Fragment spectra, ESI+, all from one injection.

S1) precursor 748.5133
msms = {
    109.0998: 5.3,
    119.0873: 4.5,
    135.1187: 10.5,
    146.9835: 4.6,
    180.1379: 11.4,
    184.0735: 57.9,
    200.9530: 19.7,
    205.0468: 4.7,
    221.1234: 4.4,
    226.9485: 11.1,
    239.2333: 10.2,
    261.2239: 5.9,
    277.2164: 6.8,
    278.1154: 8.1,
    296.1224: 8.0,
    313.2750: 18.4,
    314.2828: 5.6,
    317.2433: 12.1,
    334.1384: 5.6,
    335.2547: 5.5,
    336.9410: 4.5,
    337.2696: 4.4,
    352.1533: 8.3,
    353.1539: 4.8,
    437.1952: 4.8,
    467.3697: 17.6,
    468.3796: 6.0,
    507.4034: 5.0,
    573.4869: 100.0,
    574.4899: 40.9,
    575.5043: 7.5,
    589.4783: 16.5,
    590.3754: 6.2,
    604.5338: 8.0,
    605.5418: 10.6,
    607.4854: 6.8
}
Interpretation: Ion formula probably C39H75NO10P+. (p = 0.52). tR 8.9 min.
Peak assignments: 146.9835 = C4H4O4P+; 180.1379 = C11H18NO+; 184.0735 = C5H15NO4P+; 205.0468 = C4H14O7P+; 277.2164 = C18H29O2+; 278.1154 = C11H21NO5P+; 313.2750 = C19H37O3+; 352.1533 = C14H27NO7P+; 437.1952 = C19H34O9P+; 507.4034 = C31H55O5+; 573.4869 = C37H65O4+; 575.5043 = C37H67O4+; 607.4854 = C37H68O4P+

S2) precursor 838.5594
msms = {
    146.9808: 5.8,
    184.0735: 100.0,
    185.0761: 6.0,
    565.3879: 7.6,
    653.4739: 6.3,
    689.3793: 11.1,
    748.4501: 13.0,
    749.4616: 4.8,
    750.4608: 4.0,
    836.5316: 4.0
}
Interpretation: Likely formula C46H80NO10P ([M+H]+, ion C46H81NO10P+). (p = 0.75). tR 9.1 min.
Peak assignments: 184.0735 = C5H15NO4P+; 565.3879 = C29H58O8P+; 653.4739 = C34H70O9P+

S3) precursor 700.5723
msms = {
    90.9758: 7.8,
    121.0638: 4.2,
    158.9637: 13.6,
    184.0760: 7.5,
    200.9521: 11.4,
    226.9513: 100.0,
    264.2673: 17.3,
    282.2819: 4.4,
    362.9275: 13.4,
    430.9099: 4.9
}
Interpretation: Ion formula C40H78NO8+; adduct and structure open. This scan alone may not settle the call. Much of the strong signal is not assigned to this ion. tR 9.9 min.

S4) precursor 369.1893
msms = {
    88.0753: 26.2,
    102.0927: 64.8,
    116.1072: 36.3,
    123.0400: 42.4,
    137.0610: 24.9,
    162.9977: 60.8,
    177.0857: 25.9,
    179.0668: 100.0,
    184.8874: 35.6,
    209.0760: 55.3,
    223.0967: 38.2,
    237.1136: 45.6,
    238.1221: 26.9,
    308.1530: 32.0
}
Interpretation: Small ions: 116.1072 C6H14NO+, 88.0753 C4H10NO+. No formula scored well. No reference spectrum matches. tR 10.4 min.

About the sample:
Sample origin: Mus musculus
Mass spectrometer: maXis
Preparation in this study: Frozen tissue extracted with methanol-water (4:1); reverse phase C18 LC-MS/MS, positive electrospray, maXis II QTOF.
Sample: extract: methanol-water (4:1); latitude and longitude as deposited: 32.88 N, 117.23 W; sex: male; medium: protein restricted; material: liver; method: C18 reverse phase, ESI positive, maXis II; treatment: gavage of labeled Leu-CA
Dataset: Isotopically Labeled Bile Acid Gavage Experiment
Keywords: bile acids, stable isotope labeling
Repository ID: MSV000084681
